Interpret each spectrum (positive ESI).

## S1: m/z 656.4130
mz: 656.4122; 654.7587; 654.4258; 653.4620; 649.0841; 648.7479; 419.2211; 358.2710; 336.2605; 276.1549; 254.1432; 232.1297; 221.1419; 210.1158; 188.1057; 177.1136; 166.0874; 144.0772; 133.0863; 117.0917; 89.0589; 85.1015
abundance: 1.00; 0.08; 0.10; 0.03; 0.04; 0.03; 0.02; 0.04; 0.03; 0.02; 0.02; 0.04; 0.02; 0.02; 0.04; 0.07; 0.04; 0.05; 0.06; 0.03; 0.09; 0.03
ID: Low-mass fragments fit 133.0863 C6H13O3+, 117.0917 C6H13O2+, 85.1015 C6H13+. Often a marker: 133.0863 (polyethylene glycol unit); isomers are possible. No confident formula. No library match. Eluted at 464 s.

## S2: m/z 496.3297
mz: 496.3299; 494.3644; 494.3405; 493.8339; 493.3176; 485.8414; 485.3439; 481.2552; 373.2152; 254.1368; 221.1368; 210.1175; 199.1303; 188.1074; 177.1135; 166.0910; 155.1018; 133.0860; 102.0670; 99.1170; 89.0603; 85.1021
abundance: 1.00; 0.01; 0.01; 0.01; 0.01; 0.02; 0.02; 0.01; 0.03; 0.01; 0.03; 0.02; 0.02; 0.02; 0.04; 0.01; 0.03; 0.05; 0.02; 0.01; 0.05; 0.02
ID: Low-mass fragments fit 133.0860 C6H13O3+, 99.1170 C7H15+, 89.0603 C4H9O2+. Often a marker: 133.0860 (polyethylene glycol unit), 89.0603 (polyethylene glycol unit); isomers are possible. No confident formula. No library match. Eluted at 453 s.

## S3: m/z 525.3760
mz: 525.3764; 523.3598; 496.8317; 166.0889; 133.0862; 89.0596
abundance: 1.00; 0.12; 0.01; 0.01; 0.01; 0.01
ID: C28H54NaO7+; most likely C28H54O7 as [M+Na]+. No structure assigned. Eluted at 453 s.

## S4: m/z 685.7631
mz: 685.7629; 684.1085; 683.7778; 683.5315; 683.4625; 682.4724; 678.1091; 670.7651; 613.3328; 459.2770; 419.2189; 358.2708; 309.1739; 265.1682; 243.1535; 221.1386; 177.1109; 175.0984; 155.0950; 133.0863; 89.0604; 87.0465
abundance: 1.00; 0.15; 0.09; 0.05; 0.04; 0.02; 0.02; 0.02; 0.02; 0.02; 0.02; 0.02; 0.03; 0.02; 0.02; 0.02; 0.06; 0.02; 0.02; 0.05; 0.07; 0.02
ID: Low-mass fragments fit 133.0863 C6H13O3+, 89.0604 C4H9O2+. Often a marker: 133.0863 (polyethylene glycol unit), 89.0604 (polyethylene glycol unit); isomers are possible. No confident formula. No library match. Eluted at 462 s.

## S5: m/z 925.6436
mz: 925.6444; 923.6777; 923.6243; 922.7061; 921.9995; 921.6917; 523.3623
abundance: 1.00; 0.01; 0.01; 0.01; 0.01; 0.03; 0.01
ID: Best ion formula, uncertain: C46H94NaO16+. Another ion of the same compound would help confirm this. Eluted at 454 s.

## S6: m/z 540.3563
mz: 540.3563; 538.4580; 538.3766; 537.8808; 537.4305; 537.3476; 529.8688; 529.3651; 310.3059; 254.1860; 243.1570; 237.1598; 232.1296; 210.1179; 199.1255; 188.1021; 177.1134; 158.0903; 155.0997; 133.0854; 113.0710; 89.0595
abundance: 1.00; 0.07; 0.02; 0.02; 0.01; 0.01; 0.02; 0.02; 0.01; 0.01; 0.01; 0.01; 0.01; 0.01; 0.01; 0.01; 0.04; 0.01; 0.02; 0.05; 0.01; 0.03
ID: Low-mass fragments fit 113.0710 C5H9N2O+, 89.0595 C4H9O2+. Often a marker: 89.0595 (polyethylene glycol unit); isomers are possible. No confident formula. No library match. Eluted at 451 s.

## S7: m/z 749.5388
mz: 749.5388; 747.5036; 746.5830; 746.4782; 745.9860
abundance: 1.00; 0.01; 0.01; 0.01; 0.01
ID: Best ion formula, uncertain: C38H78NaO12+. Another ion of the same compound would help confirm this. Eluted at 457 s.

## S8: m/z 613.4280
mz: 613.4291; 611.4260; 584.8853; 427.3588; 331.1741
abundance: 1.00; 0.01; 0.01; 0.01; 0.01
assignment: -; -; -; C29H47O2+; -
ID: C32H62NaO9+; most likely C32H62O9 as [M+Na]+. No structure assigned. Class: Fatty Acyls. This scan alone may not settle the call. Eluted at 450 s.
Possible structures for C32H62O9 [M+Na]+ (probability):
  CCCCCCCCC=CCCCCCCCC(=O)OCCOCCOCCOCCOCCOCCOCCO (in silico), p=0.16
  other, p=0.84

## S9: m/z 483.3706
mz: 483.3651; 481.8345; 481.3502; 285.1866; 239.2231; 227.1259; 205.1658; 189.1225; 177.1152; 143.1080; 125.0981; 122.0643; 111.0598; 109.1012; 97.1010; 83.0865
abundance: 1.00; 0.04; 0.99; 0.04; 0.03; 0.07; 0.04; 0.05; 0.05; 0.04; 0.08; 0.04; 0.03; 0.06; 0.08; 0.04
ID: Low-mass fragments fit 109.1012 C8H13+, 97.1010 C7H13+. No confident formula. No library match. Eluted at 456 s.

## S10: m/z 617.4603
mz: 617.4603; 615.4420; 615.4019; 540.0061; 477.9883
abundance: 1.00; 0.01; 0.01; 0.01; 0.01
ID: Best ion formula, uncertain: C32H66NaO9+. Another ion of the same compound would help confirm this. Eluted at 462 s.

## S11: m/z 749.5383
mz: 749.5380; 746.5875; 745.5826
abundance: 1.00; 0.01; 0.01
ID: Best ion formula, uncertain: C38H78NaO12+. Another ion of the same compound would help confirm this. Eluted at 459 s.

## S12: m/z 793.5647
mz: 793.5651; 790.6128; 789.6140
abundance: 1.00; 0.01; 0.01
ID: Best ion formula, uncertain: C40H82NaO13+. Another ion of the same compound would help confirm this. Eluted at 457 s.

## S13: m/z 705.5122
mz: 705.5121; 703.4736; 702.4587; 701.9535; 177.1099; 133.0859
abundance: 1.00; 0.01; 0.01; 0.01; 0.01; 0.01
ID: Best ion formula, uncertain: C36H74NaO11+. Another ion of the same compound would help confirm this. Eluted at 459 s.

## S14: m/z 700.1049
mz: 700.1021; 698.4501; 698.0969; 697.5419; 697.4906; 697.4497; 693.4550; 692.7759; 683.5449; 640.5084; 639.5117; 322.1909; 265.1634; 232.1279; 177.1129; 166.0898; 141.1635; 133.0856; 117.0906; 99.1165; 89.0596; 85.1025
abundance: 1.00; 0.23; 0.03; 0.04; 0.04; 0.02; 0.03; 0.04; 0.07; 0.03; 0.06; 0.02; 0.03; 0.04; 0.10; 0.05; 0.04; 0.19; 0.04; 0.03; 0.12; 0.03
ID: Low-mass fragments fit 141.1635 C10H21+, 99.1165 C7H15+, 89.0596 C4H9O2+. Often a marker: 89.0596 (polyethylene glycol unit); isomers are possible. No confident formula. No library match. Eluted at 461 s.

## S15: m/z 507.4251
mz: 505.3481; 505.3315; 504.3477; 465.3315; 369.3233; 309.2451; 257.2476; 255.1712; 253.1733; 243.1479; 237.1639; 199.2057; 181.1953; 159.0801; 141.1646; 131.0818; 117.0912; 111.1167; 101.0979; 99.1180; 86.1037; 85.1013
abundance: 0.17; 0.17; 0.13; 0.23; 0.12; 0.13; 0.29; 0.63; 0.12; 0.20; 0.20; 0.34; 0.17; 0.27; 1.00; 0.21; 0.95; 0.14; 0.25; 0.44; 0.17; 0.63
assignment: -; -; -; -; -; -; C16H33O2+; -; -; -; -; C13H27O+; C13H25+; C11H11O+; C10H21+; -; C6H13O2+; C8H15+; -; -; -; C6H13+
ID: C28H59O7+; most likely C28H58O7 as [M+H]+. No structure assigned. This scan alone may not settle the call. Eluted at 459 s.

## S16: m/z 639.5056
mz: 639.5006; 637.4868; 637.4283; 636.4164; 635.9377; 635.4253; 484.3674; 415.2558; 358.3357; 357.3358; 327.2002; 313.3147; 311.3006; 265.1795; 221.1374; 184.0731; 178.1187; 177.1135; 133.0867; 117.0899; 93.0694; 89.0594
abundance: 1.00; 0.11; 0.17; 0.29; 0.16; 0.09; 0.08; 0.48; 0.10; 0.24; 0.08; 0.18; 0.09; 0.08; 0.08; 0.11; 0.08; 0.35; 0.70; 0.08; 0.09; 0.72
assignment: precursor; -; -; -; -; -; -; C18H39O10+; -; C22H45O3+; C14H31O8+; -; -; C16H25O3+; -; C9H12O4+•; -; -; -; -; C7H9+; -
ID: Best ion formula, uncertain: C34H71O10+. Eluted at 461 s.
Possible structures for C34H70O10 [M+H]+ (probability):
  CCCCCCCCCCCCCCCCOCCOCCOCCOCCOCCOCCOCCOCCOCCO, p=0.10
  other, p=0.90

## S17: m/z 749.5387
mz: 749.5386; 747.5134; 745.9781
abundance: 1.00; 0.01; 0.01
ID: Best ion formula, uncertain: C38H78NaO12+. Another ion of the same compound would help confirm this. Eluted at 460 s.

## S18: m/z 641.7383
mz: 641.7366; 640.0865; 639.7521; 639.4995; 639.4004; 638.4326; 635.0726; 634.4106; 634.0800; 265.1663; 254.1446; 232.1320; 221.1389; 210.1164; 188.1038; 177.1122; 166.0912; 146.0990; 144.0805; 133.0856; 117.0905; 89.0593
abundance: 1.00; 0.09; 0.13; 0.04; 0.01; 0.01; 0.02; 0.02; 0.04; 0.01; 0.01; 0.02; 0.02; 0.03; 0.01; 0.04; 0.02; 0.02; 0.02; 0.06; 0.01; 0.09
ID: Low-mass fragments fit 144.0805 C10H10N+, 89.0593 C4H9O2+. Often a marker: 89.0593 (polyethylene glycol unit); isomers are possible. No confident formula. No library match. Eluted at 464 s.

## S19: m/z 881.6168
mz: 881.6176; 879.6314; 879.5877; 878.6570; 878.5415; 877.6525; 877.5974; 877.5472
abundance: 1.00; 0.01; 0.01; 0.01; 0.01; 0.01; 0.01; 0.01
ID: Best ion formula, uncertain: C44H90NaO15+. Another ion of the same compound would help confirm this. Eluted at 456 s.

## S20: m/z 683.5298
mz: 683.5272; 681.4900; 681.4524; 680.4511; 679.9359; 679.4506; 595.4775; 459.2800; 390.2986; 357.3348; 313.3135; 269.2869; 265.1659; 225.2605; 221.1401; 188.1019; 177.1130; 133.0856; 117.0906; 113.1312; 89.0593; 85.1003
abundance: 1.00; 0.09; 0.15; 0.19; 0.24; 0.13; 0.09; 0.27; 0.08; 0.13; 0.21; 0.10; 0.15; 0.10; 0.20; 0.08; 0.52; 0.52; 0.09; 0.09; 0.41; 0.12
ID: C36H75O11+; most likely C36H74O11 as [M+H]+. No structure assigned. Eluted at 459 s.

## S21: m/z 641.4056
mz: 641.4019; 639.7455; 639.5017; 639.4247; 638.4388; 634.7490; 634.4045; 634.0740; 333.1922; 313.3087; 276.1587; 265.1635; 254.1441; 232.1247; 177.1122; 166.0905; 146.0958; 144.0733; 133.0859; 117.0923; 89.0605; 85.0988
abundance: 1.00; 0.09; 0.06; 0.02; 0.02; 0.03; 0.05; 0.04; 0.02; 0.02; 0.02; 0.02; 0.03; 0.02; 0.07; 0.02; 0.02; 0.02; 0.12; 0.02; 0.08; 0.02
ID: Best ion formula, uncertain: C36H58NaO8+. This scan alone may not settle the call. Eluted at 463 s.

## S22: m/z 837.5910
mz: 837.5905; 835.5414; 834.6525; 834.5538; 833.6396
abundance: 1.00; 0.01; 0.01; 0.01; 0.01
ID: Best ion formula, uncertain: C42H86NaO14+. Another ion of the same compound would help confirm this. Eluted at 456 s.
